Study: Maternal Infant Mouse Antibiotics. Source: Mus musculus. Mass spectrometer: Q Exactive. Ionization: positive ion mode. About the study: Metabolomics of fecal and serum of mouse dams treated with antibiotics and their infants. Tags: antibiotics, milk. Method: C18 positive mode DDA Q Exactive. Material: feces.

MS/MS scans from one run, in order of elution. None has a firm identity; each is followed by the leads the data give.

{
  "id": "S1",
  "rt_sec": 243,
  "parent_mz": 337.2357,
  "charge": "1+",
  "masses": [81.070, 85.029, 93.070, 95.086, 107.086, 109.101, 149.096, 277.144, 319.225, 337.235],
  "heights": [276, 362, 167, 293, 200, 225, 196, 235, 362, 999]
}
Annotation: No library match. Formula: undetermined. Losses from the precursor: H2O to 319.225. Small ions: 149.096 C10H13O+, 109.101 C8H13+, 107.086 C8H11+, 95.086 C7H11+, 93.070 C7H9+, 85.029 C4H5O2+, 81.070 C6H9+.

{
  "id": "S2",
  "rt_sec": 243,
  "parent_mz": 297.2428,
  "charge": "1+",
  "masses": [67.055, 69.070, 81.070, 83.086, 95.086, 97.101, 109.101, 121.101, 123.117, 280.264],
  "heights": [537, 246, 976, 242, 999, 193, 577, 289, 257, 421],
  "ann": ["C5H7+", "C5H9+", "C6H9+", "C6H11+", "C7H11+", "C7H13+", "C8H13+", "", "C9H15+", ""]
}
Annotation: A weak lead: FA 18:1;O2, C18H34O4, [M+H-H2O]+. Confidence 0.55.

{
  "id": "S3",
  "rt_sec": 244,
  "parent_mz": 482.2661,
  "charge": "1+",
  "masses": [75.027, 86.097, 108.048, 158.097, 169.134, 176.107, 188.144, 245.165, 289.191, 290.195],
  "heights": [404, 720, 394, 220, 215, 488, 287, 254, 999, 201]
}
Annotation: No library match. Formula: undetermined. Small ions: 169.134 C9H17N2O+, 158.097 C11H12N+, 86.097 C5H12N+.

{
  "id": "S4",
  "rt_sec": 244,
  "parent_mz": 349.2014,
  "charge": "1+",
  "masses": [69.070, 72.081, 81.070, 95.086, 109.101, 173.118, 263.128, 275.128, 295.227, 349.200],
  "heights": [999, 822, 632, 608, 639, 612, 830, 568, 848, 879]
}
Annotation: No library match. Formula: undetermined. Small ions: 173.118 C9H17O3+, 109.101 C8H13+, 95.086 C7H11+, 81.070 C6H9+, 72.081 C4H10N+, 69.070 C5H9+.

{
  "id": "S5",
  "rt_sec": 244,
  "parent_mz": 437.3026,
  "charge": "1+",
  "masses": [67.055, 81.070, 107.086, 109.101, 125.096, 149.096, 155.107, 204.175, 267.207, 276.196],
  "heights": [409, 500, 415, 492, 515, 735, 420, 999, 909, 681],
  "ann": ["C5H7+", "C6H9+", "C8H11+", "C8H13+", "C8H13O+", "C10H13O+", "C9H15O2+", "C14H22N+", "C15H27N2O2+", "C17H26NO2+"]
}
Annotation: Tentative composition C24H41N2O5+. Another ion of the same compound would help confirm this. Confidence 0.77.

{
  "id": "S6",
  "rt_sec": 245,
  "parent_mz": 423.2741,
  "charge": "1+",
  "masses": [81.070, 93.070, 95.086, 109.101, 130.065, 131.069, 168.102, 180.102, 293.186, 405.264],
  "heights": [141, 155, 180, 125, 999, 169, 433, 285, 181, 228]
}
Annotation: The ion is C24H39O6+. This scan alone may not settle the call. Much of the strong signal is not assigned to this ion.

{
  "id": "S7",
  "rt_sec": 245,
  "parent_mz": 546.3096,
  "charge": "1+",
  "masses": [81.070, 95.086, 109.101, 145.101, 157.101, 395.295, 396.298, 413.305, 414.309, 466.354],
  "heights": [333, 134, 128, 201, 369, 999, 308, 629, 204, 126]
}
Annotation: Ion C27H48NO8S+, likely [M+NH4]+ of C27H44O8S; structure open.

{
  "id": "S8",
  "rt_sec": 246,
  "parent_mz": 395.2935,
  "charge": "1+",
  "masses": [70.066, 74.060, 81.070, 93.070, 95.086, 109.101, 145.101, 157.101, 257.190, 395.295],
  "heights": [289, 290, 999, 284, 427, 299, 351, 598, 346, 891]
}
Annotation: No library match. Formula: undetermined. Small ions: 157.101 C12H13+, 145.101 C11H13+, 109.101 C8H13+, 95.086 C7H11+, 93.070 C7H9+, 81.070 C6H9+, 74.060 C3H8NO+, 70.066 C4H8N+.

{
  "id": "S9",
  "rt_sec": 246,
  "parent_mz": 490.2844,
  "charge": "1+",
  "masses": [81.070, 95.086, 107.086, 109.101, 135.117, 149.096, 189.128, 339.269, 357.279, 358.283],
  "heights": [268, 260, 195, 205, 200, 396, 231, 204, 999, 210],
  "ann": ["C6H9+", "C7H11+", "C8H11+", "C8H13+", "", "C10H13O+", "C13H17O+", "", "", ""]
}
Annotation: Tentative composition C24H44NO7S+. Confidence 0.80.

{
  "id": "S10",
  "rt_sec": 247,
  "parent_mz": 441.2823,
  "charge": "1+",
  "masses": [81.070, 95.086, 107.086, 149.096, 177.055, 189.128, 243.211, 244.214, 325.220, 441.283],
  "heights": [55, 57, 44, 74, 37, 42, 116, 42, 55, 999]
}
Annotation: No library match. Formula: undetermined. Small ions: 149.096 C10H13O+, 107.086 C8H11+, 95.086 C7H11+, 81.070 C6H9+.

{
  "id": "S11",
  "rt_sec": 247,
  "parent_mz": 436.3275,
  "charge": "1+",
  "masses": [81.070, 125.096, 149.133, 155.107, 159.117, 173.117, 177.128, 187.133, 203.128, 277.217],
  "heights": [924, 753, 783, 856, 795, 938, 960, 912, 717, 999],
  "ann": ["C6H9+", "C8H13O+", "C11H17+", "C9H15O2+", "C12H15+", "C9H17O3+", "C12H17O+", "C10H19O3+", "C10H19O4+", ""]
}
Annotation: Ion C22H46NO7+, likely [M+NH4]+ of C22H42O7; structure open. Confidence 0.85.

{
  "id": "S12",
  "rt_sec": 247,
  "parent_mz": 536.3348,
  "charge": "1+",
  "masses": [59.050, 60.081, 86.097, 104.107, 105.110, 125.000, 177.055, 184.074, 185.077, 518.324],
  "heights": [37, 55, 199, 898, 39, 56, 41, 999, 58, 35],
  "ann": ["", "C3H10N+", "C5H12N+", "C5H14NO+", "", "C2H6O4P+", "C10H9O3+", "C5H15NO4P+", "", ""]
}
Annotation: A weak lead: LPC 18:2;O, C26H50NO8P, [M+H]+. Confidence 0.94.

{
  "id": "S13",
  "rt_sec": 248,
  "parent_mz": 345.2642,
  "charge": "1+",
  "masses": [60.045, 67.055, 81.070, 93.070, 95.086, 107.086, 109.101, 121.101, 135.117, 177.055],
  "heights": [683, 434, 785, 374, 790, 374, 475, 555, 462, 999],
  "ann": ["", "C5H7+", "C6H9+", "C7H9+", "C7H11+", "C8H11+", "C8H13+", "", "", ""]
}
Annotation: Ion C19H37O5+, likely [M+H]+ of C19H36O5; structure open. Class: Fatty Acyls. Confidence 0.95.

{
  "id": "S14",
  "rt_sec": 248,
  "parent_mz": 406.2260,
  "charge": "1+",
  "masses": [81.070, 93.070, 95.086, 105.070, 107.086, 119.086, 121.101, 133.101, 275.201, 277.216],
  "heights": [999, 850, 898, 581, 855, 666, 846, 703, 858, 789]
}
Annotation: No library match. Ranked ion formulas (unconfirmed): C19H36NO6S+ (score 0.52, explains 100%); C22H33ClN3O2+ (score 0.16, explains 100%). If C19H36NO6S+: assigned ions: 277.216 C18H29O2+, 275.201 C18H27O2+, 119.086 C9H11+, 107.086 C8H11+, 105.070 C8H9+, 95.086 C7H11+, 93.070 C7H9+, 81.070 C6H9+.

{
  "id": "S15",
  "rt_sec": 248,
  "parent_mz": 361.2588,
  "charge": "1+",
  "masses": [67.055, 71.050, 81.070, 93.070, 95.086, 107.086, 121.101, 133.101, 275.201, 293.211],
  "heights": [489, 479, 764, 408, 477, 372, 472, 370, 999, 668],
  "ann": ["C5H7+", "C4H7O+", "C6H9+", "C7H9+", "C7H11+", "C8H11+", "", "", "C18H27O2+ loss of CH10O4", "C18H29O3+ loss of CH8O3"]
}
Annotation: A weak lead: FA 18:1;O4 methyl ester, C19H36O6, [M+H]+. Confidence 0.58.

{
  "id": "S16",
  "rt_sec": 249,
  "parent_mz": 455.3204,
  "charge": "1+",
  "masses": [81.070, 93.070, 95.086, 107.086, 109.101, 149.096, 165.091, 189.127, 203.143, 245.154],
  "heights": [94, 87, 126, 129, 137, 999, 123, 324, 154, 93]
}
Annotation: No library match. Formula: undetermined. Small ions: 149.096 C10H13O+, 109.101 C8H13+, 107.086 C8H11+, 95.086 C7H11+, 93.070 C7H9+, 81.070 C6H9+.

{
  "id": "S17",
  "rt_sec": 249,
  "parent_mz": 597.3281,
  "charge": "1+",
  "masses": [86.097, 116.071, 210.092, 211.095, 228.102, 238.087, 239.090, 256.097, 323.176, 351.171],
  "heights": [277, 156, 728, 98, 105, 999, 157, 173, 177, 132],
  "ann": ["C5H12N+", "C5H10NO2+", "C14H12NO+", "", "C14H14NO2+", "C15H12NO2+", "", "C15H14NO3+", "C20H23N2O2+", "C21H23N2O3+"]
}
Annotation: Tentative composition C32H45N4O7+. Another ion of the same compound would help confirm this. Confidence 0.76.

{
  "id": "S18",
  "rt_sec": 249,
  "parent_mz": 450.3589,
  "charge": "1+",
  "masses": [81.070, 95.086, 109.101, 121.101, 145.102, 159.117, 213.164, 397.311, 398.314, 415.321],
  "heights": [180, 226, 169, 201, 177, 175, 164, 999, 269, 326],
  "ann": ["C6H9+", "C7H11+", "C8H13+", "", "C11H13+", "C12H15+", "C16H21+", "C27H41O2+ loss of 2 H2O + NH3", "", "C27H43O3+ loss of H2O + NH3"]
}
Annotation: Ion C27H48NO4+, likely [M+NH4]+ of C27H44O4; structure open. Class: Steroids and steroid derivatives. Confidence 0.88.
Ranked candidates for C27H44O4 [M+NH4]+: 3beta,7alpha-Dihydroxy-5-cholestenoate, CC(CCCC(C)C1CCC2C3C(O)C=C4CC(O)CCC4(C)C3CCC12C)C(=O)O 0.17; CC(CCCC(C)C1CCC2C3=CCC4CC(O)CCC4(C)C3CC(O)C21C)C(=O)O (in silico) 0.03; not listed 0.80

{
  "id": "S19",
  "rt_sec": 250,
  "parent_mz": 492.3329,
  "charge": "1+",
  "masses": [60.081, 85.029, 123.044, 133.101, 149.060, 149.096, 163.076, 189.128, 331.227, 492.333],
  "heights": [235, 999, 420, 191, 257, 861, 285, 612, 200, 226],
  "ann": ["C3H10N+", "C4H5O2+", "C7H7O2+", "", "C9H9O2+", "C10H13O+", "C10H11O2+", "C13H17O+", "C21H31O3+", "precursor"]
}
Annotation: Ion C28H46NO6+, likely [M+H]+ of C28H45NO6; structure open. Class: Fatty Acyls. This scan alone may not settle the call. Confidence 0.83.
Ranked candidates for C28H45NO6 [M+H]+: C[N+](C)(C)CC(CC(=O)[O-])OC(=O)CCCCCC=CCCCCCCCc1cc(O)cc(O)c1 (in silico) 0.14; not listed 0.86

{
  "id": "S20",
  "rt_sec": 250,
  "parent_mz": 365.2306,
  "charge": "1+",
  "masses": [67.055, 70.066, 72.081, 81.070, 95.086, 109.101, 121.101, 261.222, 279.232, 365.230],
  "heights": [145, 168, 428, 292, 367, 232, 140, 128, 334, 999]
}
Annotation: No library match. Formula: undetermined. Small ions: 109.101 C8H13+, 95.086 C7H11+, 81.070 C6H9+, 72.081 C4H10N+, 70.066 C4H8N+, 67.055 C5H7+.

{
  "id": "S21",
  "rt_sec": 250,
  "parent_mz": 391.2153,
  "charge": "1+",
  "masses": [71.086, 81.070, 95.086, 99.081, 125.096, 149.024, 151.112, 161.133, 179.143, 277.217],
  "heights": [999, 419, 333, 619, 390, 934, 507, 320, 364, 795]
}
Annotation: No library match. Ranked ion formulas (unconfirmed): C19H35O6S+ (score 0.41, explains 100%); C21H32N2O3P+ (score 0.09, explains 96%). Small ions: 161.133 C12H17+, 151.112 C10H15O+, 125.096 C8H13O+, 99.081 C6H11O+, 95.086 C7H11+, 81.070 C6H9+, 71.086 C5H11+.

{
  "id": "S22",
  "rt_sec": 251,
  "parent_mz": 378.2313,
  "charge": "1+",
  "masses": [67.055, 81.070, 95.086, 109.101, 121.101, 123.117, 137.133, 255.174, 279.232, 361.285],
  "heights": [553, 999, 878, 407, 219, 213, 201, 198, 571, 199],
  "ann": ["C5H7+", "C6H9+", "C7H11+", "C8H13+", "", "C9H15+", "C10H17+", "", "C18H31O2+ loss of H5NO3S", ""]
}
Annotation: Ion C18H36NO5S+, likely [M+NH4]+ of C18H32O5S; structure open. Confidence 0.78.

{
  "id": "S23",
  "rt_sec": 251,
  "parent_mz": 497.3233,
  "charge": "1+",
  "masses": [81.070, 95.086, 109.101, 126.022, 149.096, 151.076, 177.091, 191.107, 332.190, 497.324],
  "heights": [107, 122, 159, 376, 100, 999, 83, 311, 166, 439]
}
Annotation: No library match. Formula: undetermined. Small ions: 151.076 C9H11O2+, 149.096 C10H13O+, 109.101 C8H13+, 95.086 C7H11+, 81.070 C6H9+.

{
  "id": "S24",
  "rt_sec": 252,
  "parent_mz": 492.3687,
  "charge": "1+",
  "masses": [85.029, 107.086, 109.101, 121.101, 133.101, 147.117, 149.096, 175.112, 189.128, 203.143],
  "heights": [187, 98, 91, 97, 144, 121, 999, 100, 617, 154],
  "ann": ["C4H5O2+", "C8H11+", "C8H13+", "", "", "C11H15+", "C10H13O+", "C12H15O+", "C13H17O+", "C14H19O+"]
}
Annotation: Ion C29H50NO5+, likely [M+NH4]+ of C29H46O5; structure open. Confidence 0.72.

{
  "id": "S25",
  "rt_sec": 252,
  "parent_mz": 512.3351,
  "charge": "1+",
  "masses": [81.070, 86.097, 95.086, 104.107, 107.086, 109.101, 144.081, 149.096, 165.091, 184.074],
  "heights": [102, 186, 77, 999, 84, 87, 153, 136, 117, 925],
  "ann": ["C6H9+", "C5H12N+", "C7H11+", "C5H14NO+", "C8H11+", "C8H13+", "C10H10N+", "C10H13O+", "C10H13O2+", "C5H15NO4P+"]
}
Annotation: A weak lead: LPC 16:0;O, C24H50NO8P, [M+H]+. Confidence 0.86.

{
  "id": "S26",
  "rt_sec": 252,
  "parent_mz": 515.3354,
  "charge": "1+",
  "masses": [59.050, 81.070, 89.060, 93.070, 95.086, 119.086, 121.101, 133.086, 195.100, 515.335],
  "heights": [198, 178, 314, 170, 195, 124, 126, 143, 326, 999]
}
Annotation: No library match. Formula: undetermined. Small ions: 119.086 C9H11+, 95.086 C7H11+, 93.070 C7H9+, 89.060 C4H9O2+, 81.070 C6H9+, 59.050 C3H7O+.

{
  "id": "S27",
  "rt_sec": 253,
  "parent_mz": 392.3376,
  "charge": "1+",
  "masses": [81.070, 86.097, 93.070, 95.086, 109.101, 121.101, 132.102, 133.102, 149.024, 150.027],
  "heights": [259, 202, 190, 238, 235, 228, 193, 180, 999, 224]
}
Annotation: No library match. Formula: undetermined. Small ions: 132.102 C6H14NO2+, 109.101 C8H13+, 95.086 C7H11+, 93.070 C7H9+, 86.097 C5H12N+, 81.070 C6H9+.

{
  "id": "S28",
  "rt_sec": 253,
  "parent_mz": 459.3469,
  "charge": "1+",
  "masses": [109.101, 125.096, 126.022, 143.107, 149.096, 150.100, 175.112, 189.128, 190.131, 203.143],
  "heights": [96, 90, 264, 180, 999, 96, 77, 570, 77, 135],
  "ann": ["C8H13+", "C8H13O+", "", "C8H15O2+", "C10H13O+", "", "C12H15O+", "C13H17O+", "", "C14H19O+"]
}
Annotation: Tentative composition C29H47O4+. Confidence 0.74.

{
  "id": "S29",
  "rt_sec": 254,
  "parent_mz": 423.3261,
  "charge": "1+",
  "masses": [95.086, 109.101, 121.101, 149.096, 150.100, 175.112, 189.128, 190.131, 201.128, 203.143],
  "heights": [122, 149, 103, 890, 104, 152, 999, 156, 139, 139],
  "ann": ["C7H11+", "C8H13+", "", "C10H13O+", "", "C12H15O+", "C13H17O+", "", "C14H17O+", "C14H19O+"]
}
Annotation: Tentative composition C29H43O2+. Confidence 0.84.

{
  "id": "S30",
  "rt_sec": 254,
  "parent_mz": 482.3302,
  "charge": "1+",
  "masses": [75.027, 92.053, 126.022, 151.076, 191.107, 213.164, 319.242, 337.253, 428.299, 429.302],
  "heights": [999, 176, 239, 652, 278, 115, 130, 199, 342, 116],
  "ann": ["C3H7S+", "C3H10NS+", "C2H8NO3S+", "C9H11O2+", "C12H15O2+", "C16H21+", "C24H31+", "C24H33O+", "C27H42NOS+ loss of 3 H2O", ""]
}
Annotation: Tentatively CSCCNC(=O)CCC(C)C1CCC2C3C(O)CC4CC(O)CCC4(C)C3CC(O)C12C or a related isomer (C27H47NO4S, [M+H]+). Class: Steroids and steroid derivatives. Confidence 0.52.
Ranked candidates for C27H47NO4S [M+H]+: CSCCNC(=O)CCC(C)C1CCC2C3C(O)CC4CC(O)CCC4(C)C3CC(O)C12C 0.40; CSCCNC(=O)CCC(C)C1CCC2C3C(O)C(O)C4CC(O)CCC4(C)C3CCC12C 0.13; not listed 0.47

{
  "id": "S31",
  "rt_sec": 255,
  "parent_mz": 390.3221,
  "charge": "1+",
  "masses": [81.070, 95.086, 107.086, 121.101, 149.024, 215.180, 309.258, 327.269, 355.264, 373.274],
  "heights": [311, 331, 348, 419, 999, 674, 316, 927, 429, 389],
  "ann": ["C6H9+", "C7H11+", "C8H11+", "", "", "", "", "", "", ""]
}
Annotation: Tentative composition C21H44NO5+. This spectrum alone may not be enough to confirm it. Confidence 0.53.

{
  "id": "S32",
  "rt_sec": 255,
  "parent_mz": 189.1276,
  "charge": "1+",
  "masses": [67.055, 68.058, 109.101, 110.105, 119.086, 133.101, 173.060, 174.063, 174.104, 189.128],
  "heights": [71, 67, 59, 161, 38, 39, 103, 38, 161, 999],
  "ann": ["C5H7+", "", "C8H13+ loss of C5H4O", "", "C9H11+ loss of C4H6O", "", "", "", "C12H14O+•", "precursor"]
}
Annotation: Tentative composition C13H17O+. Confidence 0.60.

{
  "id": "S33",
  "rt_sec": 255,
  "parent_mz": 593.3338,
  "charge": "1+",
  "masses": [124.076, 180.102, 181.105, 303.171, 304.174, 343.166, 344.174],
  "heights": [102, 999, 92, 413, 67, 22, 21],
  "ann": ["C7H10NO+", "C10H14NO2+", "", "C17H23N2O3+", "", "", ""]
}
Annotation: [M+H]+ of C33H44N4O6; best candidate, uncertain: Urobilinogen, CCC1=C(C)C(Cc2[nH]c(Cc3[nH]c(CC4NC(=O)C(C)=C4CC)c(C)c3CCC(=O)O)c(CCC(=O)O)c2C)NC1=O. Class: Tetrapyrroles and derivatives. Confidence 0.65.
Ranked candidates for C33H44N4O6 [M+H]+: Urobilinogen, CCC1=C(C)C(Cc2[nH]c(Cc3[nH]c(CC4NC(=O)C(C)=C4CC)c(C)c3CCC(=O)O)c(CCC(=O)O)c2C)NC1=O 0.65; CCC1=C(C)C(Cc2[nH]c(Cc3[nH]c(CC4NC(=O)C(CC)=C4C)c(C)c3CCC(=O)O)c(CCC(=O)O)c2C)NC1=O 0.06; not listed 0.29

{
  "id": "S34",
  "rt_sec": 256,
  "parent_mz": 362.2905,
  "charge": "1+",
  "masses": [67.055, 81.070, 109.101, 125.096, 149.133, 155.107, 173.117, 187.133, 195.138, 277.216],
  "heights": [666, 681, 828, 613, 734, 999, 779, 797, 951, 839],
  "ann": ["C5H7+", "C6H9+", "C8H13+", "C8H13O+", "C11H17+", "C9H15O2+", "C9H17O3+", "C10H19O3+", "C12H19O2+", "C18H29O2+ loss of CH11NO3"]
}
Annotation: Ion C19H40NO5+, likely [M+NH4]+ of C19H36O5; structure open. Class: Fatty Acyls. Confidence 0.99.
